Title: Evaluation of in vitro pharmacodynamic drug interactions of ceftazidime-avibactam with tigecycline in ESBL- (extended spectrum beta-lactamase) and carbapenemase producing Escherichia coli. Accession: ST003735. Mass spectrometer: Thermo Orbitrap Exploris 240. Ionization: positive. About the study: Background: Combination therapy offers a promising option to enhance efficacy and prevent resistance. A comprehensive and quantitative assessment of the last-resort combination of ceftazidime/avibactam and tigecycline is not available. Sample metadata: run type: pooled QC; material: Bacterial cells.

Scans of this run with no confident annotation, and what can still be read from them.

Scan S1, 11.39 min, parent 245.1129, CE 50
228.408 (8), 86.096 (100, C5H12N+ (loss of C5H5NO5)), 70.065 (97, C4H8N+ (loss of C6H9NO5)), 69.070 (9, C5H9+ (loss of C5H8N2O5))
Interpretation: Tentative composition C10H17N2O5+. Likely class: Carboxylic acids and derivatives. Confidence 0.63. The spectrum may be mixed.
Ranked candidates for C10H16N2O5 [M+H]+: 0.13 Prolylglutamic acid, O=C(O)CCC(NC(=O)C1CCCN1)C(=O)O | 0.03 Glu-Pro, NC(CCC(=O)O)C(=O)N1CCCC1C(=O)O | 0.84 none of these

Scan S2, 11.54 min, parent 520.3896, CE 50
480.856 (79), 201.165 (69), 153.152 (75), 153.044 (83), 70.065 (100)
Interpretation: Ion formula C24H51N6O6+; adduct and structure open. What was isolated is the M+1 isotope of that ion. Confidence 0.91.

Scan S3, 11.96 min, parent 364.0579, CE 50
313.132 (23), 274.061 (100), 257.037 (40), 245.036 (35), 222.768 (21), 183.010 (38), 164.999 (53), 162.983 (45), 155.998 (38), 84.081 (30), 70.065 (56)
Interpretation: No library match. No formula scored well. Fragments with one fitting formula: 84.081 C5H10N+, 70.065 C4H8N+.

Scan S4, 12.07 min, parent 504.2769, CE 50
504.280 (7, C20H38N7O8+ (precursor)), 247.111 (28), 187.144 (6, C9H19N2O2+), 175.119 (17, C6H15N4O2+), 143.116 (6), 129.102 (30, C6H13N2O+), 112.088 (5), 108.898 (6), 86.096 (14, C5H12N+), 84.081 (50, C5H10N+), 84.044 (9, C4H6NO+), 70.065 (100, C4H8N+), 60.056 (6)
Interpretation: Tentative composition C20H38N7O8+. The call may need more than this one scan. Confidence 0.84. The spectrum may be mixed.

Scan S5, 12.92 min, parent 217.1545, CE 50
84.044 (22, C4H6NO+ (loss of C6H15NO2)), 72.081 (100, C4H10N+ (loss of C6H11NO3)), 70.065 (32, C4H8N+ (loss of C6H13NO3)), 70.061 (6), 55.054 (19, C4H7+ (loss of C6H14N2O3))
Interpretation: Ion C10H21N2O3+, likely [M+H]+ of C10H20N2O3; structure open. Likely class: Carboxylic acids and derivatives. Confidence 0.90.
Ranked candidates for C10H20N2O3 [M+H]+: 0.48 Valylvaline, CC(C)C(N)C(=O)NC(C(=O)O)C(C)C | 0.52 none of these

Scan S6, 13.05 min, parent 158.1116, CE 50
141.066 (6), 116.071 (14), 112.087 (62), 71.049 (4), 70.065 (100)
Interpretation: Ion formula C6H13N4O+; adduct and structure open. Likely class: Carboxylic acids and derivatives. What was isolated is the M+1 isotope of that ion. Confidence 0.98. The spectrum may be mixed.

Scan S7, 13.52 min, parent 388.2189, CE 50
388.222 (13, C16H30N5O6+ (precursor)), 315.030 (11), 260.160 (15, C11H22N3O4+ (loss of C5H8N2O2)), 242.150 (10, C11H20N3O3+ (loss of C5H10N2O3)), 140.839 (9), 129.102 (16, C6H13N2O+), 86.060 (15, C4H8NO+), 84.081 (44, C5H10N+), 70.065 (100, C4H8N+)
Interpretation: Tentative composition C16H30N5O6+. Confidence 0.53.

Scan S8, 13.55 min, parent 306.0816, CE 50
202.029 (39), 182.044 (51, C8H8NO4+ (loss of C3H8O5)), 172.061 (40), 85.028 (53, C4H5O2+), 84.044 (100, C4H6NO+), 82.065 (55, C5H8N+), 70.065 (55, C4H8N+), 55.078 (38)
Interpretation: Ion C11H16NO9+, likely [M+H]+ of C11H15NO9; structure open. Confidence 0.71.

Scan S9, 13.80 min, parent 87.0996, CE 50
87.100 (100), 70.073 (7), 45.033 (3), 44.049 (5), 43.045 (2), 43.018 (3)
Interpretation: Tentative composition C5H12N+. What was isolated is the M+1 isotope of that ion.

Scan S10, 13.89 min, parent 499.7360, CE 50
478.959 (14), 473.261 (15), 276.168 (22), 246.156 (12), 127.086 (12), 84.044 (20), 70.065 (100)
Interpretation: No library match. No formula scored well. Fragments with one fitting formula: 127.086 C6H11N2O+, 84.044 C4H6NO+, 70.065 C4H8N+.

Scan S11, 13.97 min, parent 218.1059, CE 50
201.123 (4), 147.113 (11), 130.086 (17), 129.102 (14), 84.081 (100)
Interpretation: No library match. No formula scored well. Fragments with one fitting formula: 129.102 C6H13N2O+, 84.081 C5H10N+. The spectrum may be mixed.

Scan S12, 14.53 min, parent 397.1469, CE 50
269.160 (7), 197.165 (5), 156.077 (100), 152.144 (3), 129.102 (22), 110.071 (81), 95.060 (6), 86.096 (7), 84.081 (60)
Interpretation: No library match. Tentative formulas, best first: C15H21N6O7+, score 0.12. Fragments with one fitting formula: 156.077 C6H10N3O2+, 129.102 C6H13N2O+, 110.071 C5H8N3+, 95.060 C5H7N2+, 86.096 C5H12N+, 84.081 C5H10N+. The spectrum may be mixed.

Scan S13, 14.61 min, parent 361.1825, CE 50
361.183 (13, C13H25N6O6+ (precursor)), 272.136 (9, C10H18N5O4+ (loss of C3H7NO2)), 175.118 (10), 112.087 (18, C5H10N3+), 84.081 (6, C5H10N+), 70.065 (100, C4H8N+), 60.055 (10)
Interpretation: [M+H]+ of C13H24N6O6; a weak lead is Arg-Gly-Glu, NC(N)=NCCCC(N)C(=O)NCC(=O)NC(CCC(=O)O)C(=O)O or something close to it. Confidence 0.50.
Ranked candidates for C13H24N6O6 [M+H]+: 0.10 Arg-Gly-Glu, NC(N)=NCCCC(N)C(=O)NCC(=O)NC(CCC(=O)O)C(=O)O | 0.90 none of these

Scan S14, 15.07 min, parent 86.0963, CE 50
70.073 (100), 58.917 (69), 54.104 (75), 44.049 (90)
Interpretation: Ion formula C5H12N+; adduct and structure open. Some main peaks are unassigned, so the spectrum may be mixed.

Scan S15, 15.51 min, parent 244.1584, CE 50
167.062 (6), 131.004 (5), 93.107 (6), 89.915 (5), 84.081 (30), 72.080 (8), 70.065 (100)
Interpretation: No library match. No formula scored well. Fragments with one fitting formula: 84.081 C5H10N+, 72.080 C4H10N+, 70.065 C4H8N+. The spectrum may be mixed.

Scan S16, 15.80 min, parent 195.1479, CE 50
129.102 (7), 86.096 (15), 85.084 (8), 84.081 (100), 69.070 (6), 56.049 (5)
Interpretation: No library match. No formula scored well. Fragments with one fitting formula: 129.102 C6H13N2O+, 86.096 C5H12N+, 84.081 C5H10N+, 69.070 C5H9+. The spectrum may be mixed.

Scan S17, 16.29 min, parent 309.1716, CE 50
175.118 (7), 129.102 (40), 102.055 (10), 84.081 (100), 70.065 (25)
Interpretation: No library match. No formula scored well. Fragments with one fitting formula: 129.102 C6H13N2O+, 102.055 C4H8NO2+, 84.081 C5H10N+, 70.065 C4H8N+.

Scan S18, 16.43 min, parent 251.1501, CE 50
228.429 (49), 228.399 (20), 161.547 (12), 130.816 (10), 129.103 (15, C6H13N2O+ (loss of C6H6N2O)), 84.081 (100, C5H10N+ (loss of C7H9N3O2)), 80.461 (10), 72.081 (13, C4H10N+ (loss of C8H9N3O2))
Interpretation: Tentative composition C12H19N4O2+. Confidence 0.51.

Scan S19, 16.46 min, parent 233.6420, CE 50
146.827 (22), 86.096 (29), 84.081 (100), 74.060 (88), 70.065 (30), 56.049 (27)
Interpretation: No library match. No formula scored well. The spectrum may be mixed.
